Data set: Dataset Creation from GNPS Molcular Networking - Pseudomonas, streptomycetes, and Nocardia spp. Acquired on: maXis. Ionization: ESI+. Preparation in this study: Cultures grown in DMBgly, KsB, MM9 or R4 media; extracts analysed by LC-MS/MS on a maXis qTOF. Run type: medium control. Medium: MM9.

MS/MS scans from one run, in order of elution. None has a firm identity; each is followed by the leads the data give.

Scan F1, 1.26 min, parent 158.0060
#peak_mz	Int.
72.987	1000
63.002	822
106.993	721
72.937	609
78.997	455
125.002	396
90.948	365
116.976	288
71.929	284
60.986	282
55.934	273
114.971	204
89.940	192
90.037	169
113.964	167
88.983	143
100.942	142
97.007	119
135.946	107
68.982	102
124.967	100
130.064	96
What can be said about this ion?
Reads as inorganic or metal-containing ion.

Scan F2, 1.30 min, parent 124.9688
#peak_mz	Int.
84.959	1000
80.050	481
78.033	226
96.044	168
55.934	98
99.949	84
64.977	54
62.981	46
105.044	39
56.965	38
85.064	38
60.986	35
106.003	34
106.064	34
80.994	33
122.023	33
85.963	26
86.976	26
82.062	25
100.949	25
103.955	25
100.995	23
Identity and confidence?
No confident match or formula.

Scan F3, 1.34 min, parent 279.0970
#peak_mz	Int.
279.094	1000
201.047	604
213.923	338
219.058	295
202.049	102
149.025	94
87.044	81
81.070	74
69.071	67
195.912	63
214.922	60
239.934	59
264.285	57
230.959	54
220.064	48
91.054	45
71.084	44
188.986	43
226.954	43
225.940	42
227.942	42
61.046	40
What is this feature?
[M+H]+ of C18H15OP; best candidate, uncertain: Triphenylphosphine oxide, O=P(c1ccccc1)(c1ccccc1)c1ccccc1.

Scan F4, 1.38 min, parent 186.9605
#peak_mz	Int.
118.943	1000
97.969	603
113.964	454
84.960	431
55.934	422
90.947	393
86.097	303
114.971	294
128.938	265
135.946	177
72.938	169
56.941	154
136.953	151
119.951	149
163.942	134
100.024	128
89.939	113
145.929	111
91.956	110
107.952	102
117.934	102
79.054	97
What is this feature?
Reads as inorganic or metal-containing ion.

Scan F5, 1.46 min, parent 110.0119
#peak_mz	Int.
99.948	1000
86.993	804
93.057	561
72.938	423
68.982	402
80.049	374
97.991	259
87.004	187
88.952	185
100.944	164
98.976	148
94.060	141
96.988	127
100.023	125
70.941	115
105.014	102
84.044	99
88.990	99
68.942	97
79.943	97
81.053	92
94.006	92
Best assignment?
Unknown.

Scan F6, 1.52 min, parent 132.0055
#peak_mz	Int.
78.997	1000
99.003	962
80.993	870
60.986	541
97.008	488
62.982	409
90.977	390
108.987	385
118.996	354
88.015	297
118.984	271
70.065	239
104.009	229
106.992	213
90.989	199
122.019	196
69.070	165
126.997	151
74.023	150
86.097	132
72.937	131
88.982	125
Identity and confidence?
Mass differences fit CO to 104.009, CO2 to 88.015.

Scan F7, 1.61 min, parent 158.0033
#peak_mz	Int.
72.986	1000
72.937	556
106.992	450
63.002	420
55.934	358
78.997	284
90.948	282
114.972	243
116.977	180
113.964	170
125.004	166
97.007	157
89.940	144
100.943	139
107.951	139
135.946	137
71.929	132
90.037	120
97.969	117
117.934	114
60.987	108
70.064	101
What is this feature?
Reads as inorganic or metal-containing ion.

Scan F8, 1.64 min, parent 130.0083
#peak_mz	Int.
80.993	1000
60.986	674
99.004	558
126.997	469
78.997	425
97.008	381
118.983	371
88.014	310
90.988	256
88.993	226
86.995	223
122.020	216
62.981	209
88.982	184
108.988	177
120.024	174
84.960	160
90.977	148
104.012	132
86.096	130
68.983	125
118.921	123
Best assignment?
Unassigned.

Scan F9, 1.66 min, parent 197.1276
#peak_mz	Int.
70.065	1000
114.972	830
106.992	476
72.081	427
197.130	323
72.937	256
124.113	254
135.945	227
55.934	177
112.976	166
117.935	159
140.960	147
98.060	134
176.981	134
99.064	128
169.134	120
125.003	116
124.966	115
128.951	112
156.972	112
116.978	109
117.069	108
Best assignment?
Low-mass fragments fit 169.134 C9H17N2O+, 124.113 C8H14N+, 98.060 C5H8NO+, 72.081 C4H10N+, 70.065 C4H8N+. Possible markers: 70.065 (proline immonium).

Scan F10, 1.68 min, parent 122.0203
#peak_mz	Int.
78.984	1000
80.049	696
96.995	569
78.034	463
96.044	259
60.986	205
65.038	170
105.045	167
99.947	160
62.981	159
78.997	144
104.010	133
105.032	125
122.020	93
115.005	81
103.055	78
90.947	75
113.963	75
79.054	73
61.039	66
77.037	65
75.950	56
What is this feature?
Mass differences fit H2O to 104.010.

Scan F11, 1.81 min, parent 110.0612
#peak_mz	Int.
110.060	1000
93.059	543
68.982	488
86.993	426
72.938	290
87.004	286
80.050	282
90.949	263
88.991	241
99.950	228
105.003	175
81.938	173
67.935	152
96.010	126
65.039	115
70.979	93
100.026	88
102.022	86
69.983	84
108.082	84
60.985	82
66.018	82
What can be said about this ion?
Ion C6H8NO+, likely [M+H]+ of C6H7NO; structure open. Much of the strong signal is not assigned to this ion.

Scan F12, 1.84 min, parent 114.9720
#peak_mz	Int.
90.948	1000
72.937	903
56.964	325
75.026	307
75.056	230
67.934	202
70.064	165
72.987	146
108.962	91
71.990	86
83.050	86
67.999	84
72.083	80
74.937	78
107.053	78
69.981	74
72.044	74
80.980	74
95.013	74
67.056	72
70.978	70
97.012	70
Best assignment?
No annotation.

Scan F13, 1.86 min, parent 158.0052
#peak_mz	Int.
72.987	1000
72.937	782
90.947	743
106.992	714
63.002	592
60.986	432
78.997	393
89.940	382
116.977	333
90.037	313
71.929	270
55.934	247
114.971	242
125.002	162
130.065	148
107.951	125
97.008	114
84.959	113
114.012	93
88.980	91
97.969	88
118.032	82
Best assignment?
Reads as inorganic or metal-containing ion.

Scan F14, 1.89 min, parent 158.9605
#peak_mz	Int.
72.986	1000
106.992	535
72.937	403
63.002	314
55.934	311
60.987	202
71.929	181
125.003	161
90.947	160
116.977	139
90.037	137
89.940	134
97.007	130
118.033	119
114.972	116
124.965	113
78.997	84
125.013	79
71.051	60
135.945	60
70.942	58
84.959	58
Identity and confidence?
Reads as inorganic or metal-containing ion.

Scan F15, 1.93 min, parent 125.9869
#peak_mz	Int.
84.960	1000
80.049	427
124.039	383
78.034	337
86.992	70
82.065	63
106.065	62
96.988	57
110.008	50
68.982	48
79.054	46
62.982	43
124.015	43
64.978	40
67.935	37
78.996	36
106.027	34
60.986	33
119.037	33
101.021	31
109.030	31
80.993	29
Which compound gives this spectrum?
Unassigned.
